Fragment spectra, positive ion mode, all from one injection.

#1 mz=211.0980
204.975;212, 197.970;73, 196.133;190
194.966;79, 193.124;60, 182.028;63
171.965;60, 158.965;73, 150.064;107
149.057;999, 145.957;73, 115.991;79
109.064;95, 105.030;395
Ion formula C11H15O4+; adduct and structure open. This scan alone may not settle the call. Much of the strong signal is not assigned to this ion. RT 8 s.

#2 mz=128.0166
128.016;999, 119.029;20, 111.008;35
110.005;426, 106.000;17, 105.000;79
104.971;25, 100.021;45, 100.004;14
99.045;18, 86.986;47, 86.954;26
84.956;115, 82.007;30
Tentatively Pyrithione, On1ccccc1=S (C5H5NOS, [M+H]+). Class: Pyridines and derivatives. (p = 0.65). RT 12 s.
Fragment ions: 128.016 = C5H6NOS+ precursor | 110.005 = C5H4NS+ | 100.021 = C4H6NS+
Ranked candidates for C5H5NOS [M+H]+: Pyrithione, On1ccccc1=S: 65% | something else: 35%

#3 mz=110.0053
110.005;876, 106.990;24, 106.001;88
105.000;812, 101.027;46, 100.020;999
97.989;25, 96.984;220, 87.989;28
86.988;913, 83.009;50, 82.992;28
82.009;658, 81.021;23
Best ion formula, uncertain: C5H4NS+. Another ion of the same compound would help confirm this. Much of the strong signal is not assigned to this ion. RT 12 s.

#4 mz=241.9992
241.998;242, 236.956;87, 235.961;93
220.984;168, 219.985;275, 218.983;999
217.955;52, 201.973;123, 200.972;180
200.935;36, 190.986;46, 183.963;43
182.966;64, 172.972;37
Reads as inorganic or metal-containing ion. (p = 0.80). RT 12 s.

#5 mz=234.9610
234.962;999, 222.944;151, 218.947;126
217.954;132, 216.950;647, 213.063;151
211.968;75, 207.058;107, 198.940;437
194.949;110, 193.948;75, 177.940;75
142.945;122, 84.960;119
Losses from the precursor: H2O to 216.950, 2 H2O to 198.940. Formula candidates: C4H5NaO8P+ (22% of fragment height). RT 12 s.

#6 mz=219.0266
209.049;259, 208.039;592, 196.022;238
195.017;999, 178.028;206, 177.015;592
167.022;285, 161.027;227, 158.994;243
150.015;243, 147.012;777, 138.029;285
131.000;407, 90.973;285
Losses from the precursor: C2H2O to 177.015. RT 13 s.

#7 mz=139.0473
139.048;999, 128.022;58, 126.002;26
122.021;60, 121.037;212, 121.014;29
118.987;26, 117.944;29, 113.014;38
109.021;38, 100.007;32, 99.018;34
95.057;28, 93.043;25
Ion formula C4H8N2NaO2+; adduct and structure open. This scan alone may not settle the call. (p = 0.97). RT 16 s.
Fragment ions: 139.048 = C4H8N2NaO2+ precursor | 122.021 = C4H5NNaO2+ | 121.037 = C4H6N2NaO+ | 95.057 = C3H8N2Na+ | 93.043 = C3H6N2Na+

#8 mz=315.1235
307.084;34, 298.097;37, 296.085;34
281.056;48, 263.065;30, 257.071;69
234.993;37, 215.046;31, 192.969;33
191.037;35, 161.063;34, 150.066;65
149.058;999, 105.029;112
[M+H]+ of C18H18O5; a weak lead is Diethylene glycol dibenzoate, O=C(OCCOCCOC(=O)c1ccccc1)c1ccccc1 or something close to it. (p = 0.58). RT 19 s.
Fragment ions: 149.058 = C9H9O2+
Ranked candidates for C18H18O5 [M+H]+: Diethylene glycol dibenzoate, O=C(OCCOCCOC(=O)c1ccccc1)c1ccccc1: 43% | something else: 57%

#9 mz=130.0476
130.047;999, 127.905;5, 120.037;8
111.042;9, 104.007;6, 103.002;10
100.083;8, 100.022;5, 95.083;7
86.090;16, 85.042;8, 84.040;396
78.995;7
Ion formula C3H9NNaO3+; adduct and structure open. This scan alone may not settle the call. (p = 0.94). RT 20 s.
Fragment ions: 130.047 = C3H9NNaO3+ precursor | 84.040 = C2H7NNaO+

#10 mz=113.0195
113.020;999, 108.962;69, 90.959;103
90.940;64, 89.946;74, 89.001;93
Reads as inorganic or metal-containing ion. This scan alone may not settle the call. (p = 0.55). RT 27 s.

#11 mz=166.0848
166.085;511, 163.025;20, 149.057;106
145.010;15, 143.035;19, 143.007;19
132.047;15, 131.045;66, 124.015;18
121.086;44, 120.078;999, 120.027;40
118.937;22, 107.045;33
Best ion formula, uncertain: C9H12NO2+. This scan alone may not settle the call. RT 37 s.

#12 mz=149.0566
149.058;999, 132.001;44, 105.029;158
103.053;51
Best ion formula, uncertain: C7H10NaO2+. (p = 0.52). RT 40 s.
Fragment ions: 149.058 = C7H10NaO2+ precursor | 105.029 = C5H6NaO+

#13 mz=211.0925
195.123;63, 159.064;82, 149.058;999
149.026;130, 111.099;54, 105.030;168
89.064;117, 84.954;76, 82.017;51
Best ion formula, uncertain: C9H16NaO4+. (p = 0.81). RT 51 s.
Fragment ions: 105.030 = C5H6NaO+

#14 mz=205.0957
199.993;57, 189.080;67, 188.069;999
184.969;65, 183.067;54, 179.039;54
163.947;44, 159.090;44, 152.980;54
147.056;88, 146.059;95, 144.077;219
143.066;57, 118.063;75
[M+H]+ of C11H12N2O2, probably Tryptophan, NC(Cc1c[nH]c2ccccc12)C(=O)O. Class: Indoles and derivatives. (p = 0.89). RT 81 s.
Fragment ions: 188.069 = C11H10NO2+ | 159.090 = C10H11N2+ tryptophan immonium | 147.056 = C8H7N2O+ | 146.059 = C9H8NO+ | 118.063 = C8H8N+ (piece *c1c[nH]c2ccccc12)
Ranked candidates for C11H12N2O2 [M+H]+: Tryptophan, NC(Cc1c[nH]c2ccccc12)C(=O)O: 89% | something else: 11%

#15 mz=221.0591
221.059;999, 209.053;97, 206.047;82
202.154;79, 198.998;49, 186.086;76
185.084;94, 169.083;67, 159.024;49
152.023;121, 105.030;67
Ion formula C10H10ClN4+; adduct and structure open. This scan alone may not settle the call. RT 84 s.

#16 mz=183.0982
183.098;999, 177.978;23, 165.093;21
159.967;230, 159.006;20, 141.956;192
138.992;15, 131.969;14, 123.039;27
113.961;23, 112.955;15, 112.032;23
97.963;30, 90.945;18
Reads as inorganic or metal-containing ion. This scan alone may not settle the call. (p = 0.78). RT 88 s.

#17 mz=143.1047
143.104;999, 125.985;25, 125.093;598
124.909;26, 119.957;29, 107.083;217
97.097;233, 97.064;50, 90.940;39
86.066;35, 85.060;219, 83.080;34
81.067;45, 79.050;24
Best ion formula, uncertain: C6H16NaO2+. Another ion of the same compound would help confirm this. (p = 0.80). RT 89 s.
Fragment ions: 143.104 = C6H16NaO2+ precursor | 125.093 = C6H14NaO+

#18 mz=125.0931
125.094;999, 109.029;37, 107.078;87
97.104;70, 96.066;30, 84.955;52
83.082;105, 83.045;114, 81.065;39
Best ion formula, uncertain: C6H14NaO+. This scan alone may not settle the call. RT 90 s.

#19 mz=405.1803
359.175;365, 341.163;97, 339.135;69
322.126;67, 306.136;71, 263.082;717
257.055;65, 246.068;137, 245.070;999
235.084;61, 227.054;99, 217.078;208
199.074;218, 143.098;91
Best ion formula, uncertain: C24H25N2O4+. This scan alone may not settle the call. (p = 0.74). RT 92 s.
Fragment ions: 359.175 = C23H23N2O2+ | 341.163 = C23H21N2O+ | 257.055 = C13H9N2O4+ | 245.070 = C16H9N2O+ | 235.084 = C15H11N2O+ | 199.074 = C13H11O2+

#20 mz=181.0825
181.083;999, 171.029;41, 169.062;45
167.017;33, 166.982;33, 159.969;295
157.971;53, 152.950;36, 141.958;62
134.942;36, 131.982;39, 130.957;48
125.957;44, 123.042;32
Reads as inorganic or metal-containing ion. This scan alone may not settle the call. (p = 0.73). RT 107 s.

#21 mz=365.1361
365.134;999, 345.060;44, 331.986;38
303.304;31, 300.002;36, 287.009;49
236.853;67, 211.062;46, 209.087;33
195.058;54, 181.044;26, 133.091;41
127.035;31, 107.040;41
Ion formula C20H22NaO5+; adduct and structure open. Another ion of the same compound would help confirm this. RT 116 s.

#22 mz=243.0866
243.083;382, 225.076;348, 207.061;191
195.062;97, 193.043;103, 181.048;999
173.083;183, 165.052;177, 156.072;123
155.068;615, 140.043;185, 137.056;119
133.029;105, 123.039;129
Likely formula C11H14O6 ([M+H]+, ion C11H15O6+). (p = 0.81). RT 116 s.
Fragment ions: 243.083 = C11H15O6+ precursor | 225.076 = C11H13O5+ | 195.062 = C10H11O4+ | 181.048 = C9H9O4+ | 155.068 = C8H11O3+ | 133.029 = C8H5O2+
Ranked candidates for C11H14O6 [M+H]+: 2,3-dihydroxy-1-(4-hydroxy-3,5-dimethoxyphenyl)propan-1-one, COc1cc(C(=O)C(O)CO)cc(OC)c1O: 18% | COc1cc(C(=O)C(O)CO)cc(CO)c1O: 13% | syringylglycerol, COc1cc(C(=O)OCCO)cc(OC)c1O: 6% | something else: 63%

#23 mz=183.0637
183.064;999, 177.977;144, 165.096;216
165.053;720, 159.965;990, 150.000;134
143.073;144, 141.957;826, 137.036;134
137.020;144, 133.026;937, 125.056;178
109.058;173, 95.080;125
Best ion formula, uncertain: C9H11O4+. This scan alone may not settle the call. RT 119 s.

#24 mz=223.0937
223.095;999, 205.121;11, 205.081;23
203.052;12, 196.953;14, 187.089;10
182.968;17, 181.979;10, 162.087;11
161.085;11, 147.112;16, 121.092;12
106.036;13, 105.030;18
Ion formula C10H16NaO4+; adduct and structure open. This scan alone may not settle the call. RT 125 s.

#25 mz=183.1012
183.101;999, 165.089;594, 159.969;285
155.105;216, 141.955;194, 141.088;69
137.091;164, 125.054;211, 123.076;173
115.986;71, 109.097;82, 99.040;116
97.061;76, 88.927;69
Ion formula C10H15O3+; adduct and structure open. RT 126 s.

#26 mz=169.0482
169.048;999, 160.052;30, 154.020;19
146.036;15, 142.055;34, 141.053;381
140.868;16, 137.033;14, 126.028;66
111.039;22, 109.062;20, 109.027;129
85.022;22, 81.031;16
Tentatively 2,6-Dimethoxyquinone, COC1=CC(=O)C=C(OC)C1=O (C8H8O4, [M+H]+). Class: Organooxygen compounds. This scan alone may not settle the call. (p = 0.68). RT 128 s.
Fragment ions: 169.048 = C8H9O4+ precursor | 141.053 = C7H9O3+ | 109.027 = C6H5O2+
Ranked candidates for C8H8O4 [M+H]+: 2,6-Dimethoxyquinone, COC1=CC(=O)C=C(OC)C1=O: 68% | 2,5-Dimethoxy-1,4-benzoquinone, COC1=CC(=O)C(OC)=CC1=O: 7% | 3,5-dimethoxycyclohexa-3,5-diene-1,2-dione, COC1=CC(=O)C(=O)C(OC)=C1: 3% | 4,5-dimethoxycyclohexa-3,5-diene-1,2-dione, COC1=CC(=O)C(=O)C=C1OC: 3% | something else: 19%

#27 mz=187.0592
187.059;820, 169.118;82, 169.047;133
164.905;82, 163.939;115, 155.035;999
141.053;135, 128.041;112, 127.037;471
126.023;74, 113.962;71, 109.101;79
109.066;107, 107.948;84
Likely formula C8H10O5 ([M+H]+, ion C8H11O5+). (p = 0.73). RT 131 s.
Fragment ions: 187.059 = C8H11O5+ precursor | 169.047 = C8H9O4+ | 155.035 = C7H7O4+ | 141.053 = C7H9O3+ | 109.066 = C7H9O+
Ranked candidates for C8H10O5 [M+H]+: COC1OCC(O)C2OC(=O)C=C12: 17% | COC(=O)C1C(=O)OC2OCCC21: 5% | something else: 78%

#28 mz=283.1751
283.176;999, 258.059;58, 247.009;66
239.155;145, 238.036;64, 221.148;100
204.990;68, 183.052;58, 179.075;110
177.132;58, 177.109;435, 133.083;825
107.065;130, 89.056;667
Best ion formula, uncertain: C12H27O7+. Much of the strong signal is not assigned to this ion. RT 132 s.

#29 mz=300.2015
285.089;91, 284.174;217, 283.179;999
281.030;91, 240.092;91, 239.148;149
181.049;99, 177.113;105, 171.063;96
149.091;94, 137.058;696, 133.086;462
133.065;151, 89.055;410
Best ion formula, uncertain: C12H30NO7+. Another ion of the same compound would help confirm this. RT 132 s.

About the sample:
Organism or sample type: Homo sapiens
Acquired on: maXis
Clinical group: healthy
Material: skin
Title: DrugMetabolism
Keywords: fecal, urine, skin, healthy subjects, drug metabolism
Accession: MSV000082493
